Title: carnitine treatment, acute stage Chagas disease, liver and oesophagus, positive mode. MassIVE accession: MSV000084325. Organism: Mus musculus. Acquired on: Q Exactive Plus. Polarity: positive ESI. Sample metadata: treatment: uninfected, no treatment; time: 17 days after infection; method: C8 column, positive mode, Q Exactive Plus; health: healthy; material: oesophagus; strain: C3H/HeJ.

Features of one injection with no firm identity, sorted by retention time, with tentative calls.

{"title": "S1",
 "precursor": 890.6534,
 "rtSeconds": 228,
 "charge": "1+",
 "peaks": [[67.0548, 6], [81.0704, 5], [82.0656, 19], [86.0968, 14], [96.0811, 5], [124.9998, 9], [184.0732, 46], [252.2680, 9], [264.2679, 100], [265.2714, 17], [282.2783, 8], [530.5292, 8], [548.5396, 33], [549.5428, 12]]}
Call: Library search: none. No confident formula. Small ions: 86.0968 C5H12N+, 82.0656 C5H8N+, 81.0704 C6H9+, 67.0548 C5H7+.

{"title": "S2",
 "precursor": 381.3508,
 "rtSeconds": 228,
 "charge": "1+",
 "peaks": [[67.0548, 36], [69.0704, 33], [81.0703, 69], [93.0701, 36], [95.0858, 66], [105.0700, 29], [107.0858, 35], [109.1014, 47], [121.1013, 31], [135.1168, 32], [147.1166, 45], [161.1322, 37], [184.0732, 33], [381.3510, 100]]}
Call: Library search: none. No confident formula. Small ions: 161.1322 C12H17+, 147.1166 C11H15+, 135.1168 C10H15+, 109.1014 C8H13+, 107.0858 C8H11+, 105.0700 C8H9+, 95.0858 C7H11+, 93.0701 C7H9+, 81.0703 C6H9+, 69.0704 C5H9+, 67.0548 C5H7+.

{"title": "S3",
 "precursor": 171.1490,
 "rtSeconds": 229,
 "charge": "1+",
 "peaks": [[55.0549, 27, "C4H7+"], [72.0450, 100, "C3H6NO+ (loss of C6H13N)"], [83.0860, 25, "C6H11+ (loss of C3H8N2O)"], [84.0448, 67, "C4H6NO+ (loss of C5H13N)"], [86.0968, 71, "C5H12N+ (loss of C4H7NO)"], [89.0713, 81, "C3H9N2O+ (loss of C6H10)"], [92.0499, 47, "C6H6N+ (loss of C3H13NO)"], [93.0577, 62, "C6H7N+•"], [100.1123, 19, "C6H14N+ (loss of C3H5NO)"], [114.0551, 20], [126.0914, 21, "C7H12NO+ (loss of C2H7N)"], [130.0499, 52], [132.1016, 19], [171.1490, 99, "C9H19N2O+ (precursor)"]]}
Call: Ion C9H19N2O+, likely [M+H]+ of C9H18N2O; structure open.
Candidates for C9H18N2O [M+H]+, with the chance of each: 3-Cyclohexyl-1,1-dimethylurea, CN(C)C(=O)NC1CCCCC1 (0.40) | not listed (0.60)

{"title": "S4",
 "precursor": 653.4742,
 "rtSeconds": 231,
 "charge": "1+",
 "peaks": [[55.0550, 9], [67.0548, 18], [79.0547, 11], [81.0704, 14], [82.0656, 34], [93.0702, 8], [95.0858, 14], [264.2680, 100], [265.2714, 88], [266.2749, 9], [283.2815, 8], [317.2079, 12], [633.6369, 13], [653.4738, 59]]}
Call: Ion formula probably C39H66NaO6+. This scan alone may not settle the call. Some main peaks are unassigned, so the spectrum may be mixed.

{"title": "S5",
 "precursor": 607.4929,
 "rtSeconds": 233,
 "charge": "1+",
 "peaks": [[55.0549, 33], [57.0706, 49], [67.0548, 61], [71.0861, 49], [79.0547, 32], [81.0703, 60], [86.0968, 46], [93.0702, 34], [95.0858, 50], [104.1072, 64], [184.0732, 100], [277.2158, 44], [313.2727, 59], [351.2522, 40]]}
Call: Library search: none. No confident formula. Small ions: 104.1072 C5H14NO+, 95.0858 C7H11+, 93.0702 C7H9+, 86.0968 C5H12N+, 81.0703 C6H9+, 79.0547 C6H7+, 71.0861 C5H11+, 67.0548 C5H7+, 57.0706 C4H9+, 55.0549 C4H7+. Commonly read as 104.1072 (choline), though other structures fit.

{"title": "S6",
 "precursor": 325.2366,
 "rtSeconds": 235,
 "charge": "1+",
 "peaks": [[55.0550, 17, "C4H7+"], [67.0548, 15, "C5H7+"], [69.0705, 12, "C5H9+"], [71.0861, 19, "C5H11+"], [79.0547, 12, "C6H7+"], [81.0703, 19, "C6H9+"], [83.0860, 13, "C6H11+"], [93.0703, 11, "C7H9+"], [95.0859, 11, "C7H11+"], [97.1016, 13, "C7H13+"], [125.0961, 12, "C8H13O+"], [293.2106, 100, "C18H29O3+ (loss of CH4O)"], [294.2140, 20], [307.2259, 12]]}
Call: A weak lead: FA 18:3;O2 methyl ester, C19H32O4, [M+H]+.

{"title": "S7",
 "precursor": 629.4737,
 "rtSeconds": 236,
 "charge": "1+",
 "peaks": [[55.0550, 8, "C4H7+"], [57.0706, 15, "C4H9+"], [67.0548, 17, "C5H7+"], [69.0704, 9, "C5H9+"], [71.0861, 9, "C5H11+"], [79.0547, 11, "C6H7+"], [81.0704, 17, "C6H9+"], [91.0546, 12, "C7H7+"], [93.0702, 11, "C7H9+"], [95.0859, 17, "C7H11+"], [264.2680, 13], [317.2080, 12, "C18H30NaO3+"], [341.3042, 9, "C21H41O3+"], [629.4734, 100, "C37H66NaO6+ (precursor)"]]}
Call: Ion formula probably C37H66NaO6+.

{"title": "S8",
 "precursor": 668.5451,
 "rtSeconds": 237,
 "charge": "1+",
 "peaks": [[55.0550, 49, "C4H7+"], [57.0705, 28, "C4H9+"], [67.0548, 100, "C5H7+"], [69.0704, 51, "C5H9+"], [79.0548, 44, "C6H7+"], [81.0703, 83, "C6H9+"], [83.0860, 31, "C6H11+"], [91.0546, 27, "C7H7+"], [93.0702, 54, "C7H9+"], [95.0858, 72, "C7H11+"], [109.1013, 35, "C8H13+"], [293.2105, 28, "C18H29O3+"], [339.2888, 39, "C21H39O3+"], [533.4188, 30]]}
Call: Ion formula probably C39H74NO7+.

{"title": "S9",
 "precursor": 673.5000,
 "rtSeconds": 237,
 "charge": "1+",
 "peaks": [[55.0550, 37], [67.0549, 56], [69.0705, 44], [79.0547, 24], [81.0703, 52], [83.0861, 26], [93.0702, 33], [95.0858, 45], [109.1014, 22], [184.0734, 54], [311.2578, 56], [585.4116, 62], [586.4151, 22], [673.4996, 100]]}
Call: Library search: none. Candidate ion formulas, none certain: C36H69N2O9+ (score 0.29, explains 96%). Small ions: 109.1014 C8H13+, 95.0858 C7H11+, 93.0702 C7H9+, 83.0861 C6H11+, 81.0703 C6H9+, 79.0547 C6H7+, 69.0705 C5H9+, 67.0549 C5H7+, 55.0550 C4H7+.

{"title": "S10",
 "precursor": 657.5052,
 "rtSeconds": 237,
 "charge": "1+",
 "peaks": [[55.0550, 8, "C4H7+"], [67.0548, 13, "C5H7+"], [69.0703, 9, "C5H9+"], [71.0861, 5, "C5H11+"], [79.0548, 7, "C6H7+"], [81.0703, 16, "C6H9+"], [83.0860, 8, "C6H11+"], [93.0701, 7, "C7H9+"], [95.0858, 11, "C7H11+"], [184.0735, 7, "C9H12O4+•"], [261.1460, 8, "C14H22NaO3+"], [319.2233, 9], [655.4893, 27], [657.5043, 100, "C39H70NaO6+ (precursor)"]]}
Call: Ion formula C39H70NaO6+; adduct and structure open. Likely class: Glycerolipids. This scan alone may not settle the call.

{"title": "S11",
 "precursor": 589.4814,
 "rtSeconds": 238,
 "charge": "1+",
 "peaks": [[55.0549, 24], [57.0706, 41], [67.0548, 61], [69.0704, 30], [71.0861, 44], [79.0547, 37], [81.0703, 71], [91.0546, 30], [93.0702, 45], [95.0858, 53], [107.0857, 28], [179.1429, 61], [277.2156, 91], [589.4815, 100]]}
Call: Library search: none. Candidate ion formulas, none certain: C37H65O5+ (score 0.90, explains 100%). Assuming C37H65O5+: main product ions: 277.2156 C18H29O2+, 179.1429 C12H19O+, 107.0857 C8H11+, 95.0858 C7H11+, 93.0702 C7H9+, 91.0546 C7H7+, 81.0703 C6H9+, 79.0547 C6H7+, 71.0861 C5H11+, 69.0704 C5H9+, 67.0548 C5H7+, 57.0706 C4H9+, 55.0549 C4H7+.

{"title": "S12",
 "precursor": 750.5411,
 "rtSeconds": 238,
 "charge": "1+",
 "peaks": [[67.0548, 43, "C5H7+"], [79.0547, 36, "C6H7+"], [81.0704, 37, "C6H9+"], [86.0969, 27, "C5H12N+"], [91.0546, 40, "C7H7+"], [93.0702, 28, "C7H9+"], [95.0859, 33, "C7H11+"], [105.0701, 24, "C8H9+"], [119.0856, 18, "C9H11+"], [125.0000, 22, "C2H6O4P+"], [184.0733, 100, "C5H15NO4P+"], [361.2731, 59, "C23H37O3+"], [387.2883, 26], [390.2758, 23, "C24H38O4+•"]]}
Call: Ion formula probably C43H77NO7P+. This scan alone may not settle the call.

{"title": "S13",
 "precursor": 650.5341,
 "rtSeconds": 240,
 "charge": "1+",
 "peaks": [[55.0550, 10, "C4H7+"], [57.0706, 10, "C4H9+"], [67.0548, 20, "C5H7+"], [69.0705, 12, "C5H9+"], [79.0547, 13, "C6H7+"], [81.0703, 21, "C6H9+"], [82.0656, 20], [91.0546, 12, "C7H7+"], [93.0703, 13, "C7H9+"], [95.0858, 17, "C7H11+"], [184.0733, 16, "C9H12O4+•"], [264.2680, 100, "C18H34N+"], [265.2715, 18], [282.2788, 10, "C18H36NO+"]]}
Call: Ion formula probably C39H72NO6+.

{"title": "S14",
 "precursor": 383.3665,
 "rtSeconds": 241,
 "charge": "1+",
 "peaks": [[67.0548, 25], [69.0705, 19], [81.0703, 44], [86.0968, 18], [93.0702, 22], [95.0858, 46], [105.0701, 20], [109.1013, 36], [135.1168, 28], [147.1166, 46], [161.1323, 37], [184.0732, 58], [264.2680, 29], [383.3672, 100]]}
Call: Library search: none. No confident formula. Small ions: 161.1323 C12H17+, 147.1166 C11H15+, 135.1168 C10H15+, 109.1013 C8H13+, 105.0701 C8H9+, 95.0858 C7H11+, 93.0702 C7H9+, 86.0968 C5H12N+, 81.0703 C6H9+, 69.0705 C5H9+, 67.0548 C5H7+.

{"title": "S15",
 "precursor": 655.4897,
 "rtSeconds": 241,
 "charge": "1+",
 "peaks": [[55.0550, 6, "C4H7+"], [60.0450, 5], [67.0549, 9, "C5H7+"], [69.0705, 6, "C5H9+"], [81.0703, 7, "C6H9+"], [83.0860, 5, "C6H11+"], [93.0702, 4, "C7H9+"], [95.0859, 6, "C7H11+"], [97.1017, 3, "C7H13+"], [109.1014, 3, "C8H13+"], [317.2083, 19, "C18H30NaO3+"], [318.2118, 4], [373.2348, 6, "C21H34NaO4+"], [655.4894, 100, "C39H68NaO6+ (precursor)"]]}
Call: Ion formula probably C39H68NaO6+.

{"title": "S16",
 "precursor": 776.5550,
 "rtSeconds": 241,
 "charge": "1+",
 "peaks": [[60.0815, 6, "C3H10N+"], [67.0548, 14, "C5H7+"], [79.0547, 11, "C6H7+"], [81.0704, 10, "C6H9+"], [86.0968, 27, "C5H12N+"], [91.0546, 13, "C7H7+"], [93.0702, 9, "C7H9+"], [95.0858, 7, "C7H11+"], [124.9998, 20, "C2H6O4P+"], [184.0732, 100, "C5H15NO4P+"], [185.0769, 9], [385.2730, 27], [386.2770, 6], [392.2918, 8, "C20H43NO4P+"]]}
Call: Ion formula probably C45H79NO7P+. Likely class: Glycerophospholipids.

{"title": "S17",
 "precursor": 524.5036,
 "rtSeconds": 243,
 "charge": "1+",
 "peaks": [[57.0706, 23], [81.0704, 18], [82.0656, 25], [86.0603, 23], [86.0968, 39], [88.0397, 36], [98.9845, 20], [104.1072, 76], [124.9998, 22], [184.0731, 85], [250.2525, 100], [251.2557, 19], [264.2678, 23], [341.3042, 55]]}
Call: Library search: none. No confident formula. Small ions: 104.1072 C5H14NO+, 88.0397 C3H6NO2+, 86.0968 C5H12N+, 86.0603 C4H8NO+, 82.0656 C5H8N+, 81.0704 C6H9+, 57.0706 C4H9+. Commonly read as 104.1072 (choline), though other structures fit.

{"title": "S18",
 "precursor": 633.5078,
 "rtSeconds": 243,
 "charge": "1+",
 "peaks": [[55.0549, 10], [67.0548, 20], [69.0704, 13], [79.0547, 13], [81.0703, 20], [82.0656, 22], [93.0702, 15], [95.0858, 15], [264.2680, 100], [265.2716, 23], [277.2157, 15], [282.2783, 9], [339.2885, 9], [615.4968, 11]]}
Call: Ion formula C39H69O6+; adduct and structure open. This scan alone may not settle the call. Some main peaks are unassigned, so the spectrum may be mixed.

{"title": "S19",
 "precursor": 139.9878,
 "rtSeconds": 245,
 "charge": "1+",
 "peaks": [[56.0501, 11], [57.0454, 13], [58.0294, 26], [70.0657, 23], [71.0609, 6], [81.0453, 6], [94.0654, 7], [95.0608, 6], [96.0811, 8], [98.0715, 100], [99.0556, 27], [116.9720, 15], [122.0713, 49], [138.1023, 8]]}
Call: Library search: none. No confident formula.

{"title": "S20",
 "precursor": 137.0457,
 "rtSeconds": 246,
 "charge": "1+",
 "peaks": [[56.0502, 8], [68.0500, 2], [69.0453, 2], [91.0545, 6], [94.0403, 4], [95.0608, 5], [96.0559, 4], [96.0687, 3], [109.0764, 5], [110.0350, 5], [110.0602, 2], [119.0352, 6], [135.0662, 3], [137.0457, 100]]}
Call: Ion C5H5N4O+, likely [M+H]+ of C5H4N4O; structure open.

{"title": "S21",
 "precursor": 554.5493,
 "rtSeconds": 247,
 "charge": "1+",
 "peaks": [[57.0706, 23, "C4H9+"], [70.0657, 21], [71.0861, 16, "C5H11+"], [81.0703, 7, "C6H9+"], [88.0761, 38], [95.0856, 8, "C7H11+"], [102.0917, 17], [264.2677, 19], [270.2784, 42], [283.2624, 13], [298.3098, 8, "C19H40NO+"], [311.2937, 55], [312.2969, 8], [554.5497, 100, "C35H72NO3+ (precursor)"]]}
Call: Ion formula C35H72NO3+; adduct and structure open.

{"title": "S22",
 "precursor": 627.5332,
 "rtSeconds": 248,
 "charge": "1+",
 "peaks": [[55.0549, 37, "C4H7+"], [57.0705, 83, "C4H9+"], [67.0548, 84, "C5H7+"], [69.0704, 35, "C5H9+"], [71.0861, 58, "C5H11+"], [79.0547, 55, "C6H7+"], [81.0703, 79, "C6H9+"], [91.0545, 99, "C7H7+"], [93.0701, 43, "C7H9+"], [95.0858, 76, "C7H11+"], [105.0701, 48, "C8H9+"], [119.0856, 34, "C9H11+"], [341.3041, 100], [627.5331, 66, "C41H71O4+ (precursor)"]]}
Call: Ion formula probably C41H71O4+.

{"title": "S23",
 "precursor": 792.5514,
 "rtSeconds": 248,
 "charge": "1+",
 "peaks": [[57.0705, 18, "C4H9+"], [67.0548, 23, "C5H7+"], [71.0861, 12, "C5H11+"], [79.0547, 16, "C6H7+"], [81.0704, 16, "C6H9+"], [86.0968, 28, "C5H12N+"], [91.0545, 24, "C7H7+"], [93.0702, 11, "C7H9+"], [95.0859, 15, "C7H11+"], [124.9998, 19, "C2H6O4P+"], [184.0732, 100, "C5H15NO4P+"], [651.5330, 47], [652.5370, 21], [653.5470, 11]]}
Call: Ion formula probably C45H79NO8P+. Likely class: Glycerophospholipids.

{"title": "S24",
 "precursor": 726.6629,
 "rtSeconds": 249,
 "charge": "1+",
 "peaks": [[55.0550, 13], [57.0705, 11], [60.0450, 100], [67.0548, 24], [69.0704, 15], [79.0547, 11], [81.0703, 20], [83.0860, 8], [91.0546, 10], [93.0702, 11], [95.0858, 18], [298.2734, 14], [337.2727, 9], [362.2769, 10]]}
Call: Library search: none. No confident formula. Small ions: 95.0858 C7H11+, 93.0702 C7H9+, 91.0546 C7H7+, 83.0860 C6H11+, 81.0703 C6H9+, 79.0547 C6H7+, 69.0704 C5H9+, 67.0548 C5H7+, 60.0450 C2H6NO+, 57.0705 C4H9+, 55.0550 C4H7+.

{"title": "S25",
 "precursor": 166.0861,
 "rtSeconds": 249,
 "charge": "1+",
 "peaks": [[83.0608, 5], [103.0544, 6, "C8H7+ (loss of CH5NO2)"], [120.0808, 100, "C8H10N+ phenylalanine immonium"], [121.0842, 8], [124.0869, 23], [125.0821, 11], [166.0857, 5, "C9H12NO2+ (precursor)"]]}
Call: [M+H]+ of C9H11NO2, probably Phenylalanine, NC(Cc1ccccc1)C(=O)O. Likely class: Carboxylic acids and derivatives.
Candidates for C9H11NO2 [M+H]+, with the chance of each: Phenylalanine, NC(Cc1ccccc1)C(=O)O (0.89) | not listed (0.11)

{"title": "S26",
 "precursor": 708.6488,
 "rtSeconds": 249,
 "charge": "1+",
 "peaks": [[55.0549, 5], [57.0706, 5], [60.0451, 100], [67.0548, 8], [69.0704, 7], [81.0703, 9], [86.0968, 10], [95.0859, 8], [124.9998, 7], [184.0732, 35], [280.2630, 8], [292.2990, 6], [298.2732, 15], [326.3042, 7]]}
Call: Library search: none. No confident formula. Small ions: 95.0859 C7H11+, 86.0968 C5H12N+, 81.0703 C6H9+, 69.0704 C5H9+, 67.0548 C5H7+, 60.0451 C2H6NO+, 57.0706 C4H9+.

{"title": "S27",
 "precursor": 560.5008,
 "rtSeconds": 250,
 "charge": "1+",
 "peaks": [[55.0549, 9, "C4H7+"], [57.0343, 4, "C3H5O+"], [57.0706, 12, "C4H9+"], [67.0550, 10, "C5H7+"], [69.0705, 4, "C5H9+"], [71.0861, 5, "C5H11+"], [79.0547, 3, "C6H7+"], [81.0704, 12, "C6H9+"], [93.0703, 10, "C7H9+"], [95.0859, 11, "C7H11+"], [107.0864, 3, "C8H11+"], [179.1429, 9, "C12H19O+"], [336.2657, 6], [560.5008, 100, "C34H67NNaO3+ (precursor)"]]}
Call: Ion formula probably C34H67NNaO3+. This scan alone may not settle the call.

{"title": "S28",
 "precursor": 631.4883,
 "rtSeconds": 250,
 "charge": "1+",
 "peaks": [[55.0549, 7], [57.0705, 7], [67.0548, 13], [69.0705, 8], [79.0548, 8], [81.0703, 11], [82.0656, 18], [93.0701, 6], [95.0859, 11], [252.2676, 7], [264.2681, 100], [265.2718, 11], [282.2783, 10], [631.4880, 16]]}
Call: Ion formula probably C37H68NaO6+. Another ion of the same compound would help confirm this. Some main peaks are unassigned, so the spectrum may be mixed.

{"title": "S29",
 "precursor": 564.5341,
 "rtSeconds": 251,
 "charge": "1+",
 "peaks": [[55.0550, 9, "C4H7+"], [56.0502, 11, "C3H6N+"], [67.0548, 11, "C5H7+"], [79.0547, 8, "C6H7+"], [81.0703, 12, "C6H9+"], [82.0656, 36, "C5H8N+"], [95.0858, 11, "C7H11+"], [262.2524, 100, "C18H32N+"], [263.2554, 18], [264.2683, 22, "C18H34N+"], [280.2629, 8, "C18H34NO+"], [280.2992, 8, "C19H38N+"], [292.2992, 43, "C20H38N+"], [546.5247, 21, "C36H68NO2+ (loss of H2O)"]]}
Call: A weak lead: Cer 36:2;O2, C36H69NO3, [M+H]+.
